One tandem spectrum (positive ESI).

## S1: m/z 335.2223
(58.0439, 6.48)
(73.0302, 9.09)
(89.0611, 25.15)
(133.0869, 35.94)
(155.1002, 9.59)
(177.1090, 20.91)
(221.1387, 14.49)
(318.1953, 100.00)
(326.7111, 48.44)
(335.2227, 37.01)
Tentative composition C20H31O4+. Elutes at 0.3 min.

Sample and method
Species: Homo sapiens
Study design: Obese subfertile women underwent a very low energy diet with liquid meal replacement or standard dietary counseling and education. Plasma was profiled before and after the intervention to assess metabolic effects of weight reduction.
Sample metadata: material: plasma
Title: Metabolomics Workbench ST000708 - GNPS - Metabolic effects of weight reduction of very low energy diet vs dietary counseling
